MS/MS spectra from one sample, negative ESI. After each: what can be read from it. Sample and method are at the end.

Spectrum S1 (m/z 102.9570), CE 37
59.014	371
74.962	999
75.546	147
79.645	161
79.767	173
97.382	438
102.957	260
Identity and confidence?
Likely inorganic or metal-containing ion. A better scan would help confirm this. (p = 0.78). RT 6.8 min.

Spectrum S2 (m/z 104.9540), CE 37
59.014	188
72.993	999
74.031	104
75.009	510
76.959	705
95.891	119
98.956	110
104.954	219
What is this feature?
Neutral losses: CO to 76.959. RT 6.8 min.

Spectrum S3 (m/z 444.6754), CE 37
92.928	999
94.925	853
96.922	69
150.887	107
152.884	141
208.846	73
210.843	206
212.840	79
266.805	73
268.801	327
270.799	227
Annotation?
Likely inorganic or metal-containing ion. (p = 0.80). RT 6.9 min.

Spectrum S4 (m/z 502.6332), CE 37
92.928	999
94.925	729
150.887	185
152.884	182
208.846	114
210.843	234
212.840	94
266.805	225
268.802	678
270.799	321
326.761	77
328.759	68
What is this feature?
Likely inorganic or metal-containing ion. (p = 0.80). RT 7.0 min.

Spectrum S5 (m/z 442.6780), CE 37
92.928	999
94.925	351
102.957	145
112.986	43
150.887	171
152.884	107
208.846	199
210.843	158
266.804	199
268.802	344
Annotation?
Likely inorganic or metal-containing ion. (p = 0.80). RT 7.0 min.

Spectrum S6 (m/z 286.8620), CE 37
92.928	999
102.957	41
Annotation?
Likely inorganic or metal-containing ion. (p = 0.65). RT 7.2 min.

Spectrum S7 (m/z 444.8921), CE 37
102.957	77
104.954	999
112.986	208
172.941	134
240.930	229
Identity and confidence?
Likely inorganic or metal-containing ion. (p = 0.80). RT 7.3 min.

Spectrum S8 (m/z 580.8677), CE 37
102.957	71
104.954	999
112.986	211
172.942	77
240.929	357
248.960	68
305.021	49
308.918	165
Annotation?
Likely inorganic or metal-containing ion. (p = 0.80). RT 7.4 min.

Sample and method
Sample origin: Mus musculus
Mass spectrometer: Thermo Q Exactive Plus Orbitrap
Study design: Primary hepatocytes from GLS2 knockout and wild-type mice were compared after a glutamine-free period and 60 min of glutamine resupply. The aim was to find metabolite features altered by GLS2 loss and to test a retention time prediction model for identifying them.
Sample metadata: treatment: 5 mM glutamine resupply after glutamine-free medium; time: 60 min after glutamine; genotype: wild type; material: primary hepatocytes; chromatography: Other; HILICpak VT50 2D column (150 mm x 2.0 mm, 5 µm particle size, Shodex, Japan)
Data set: GLS2KO vs WT mouse hepatocytes
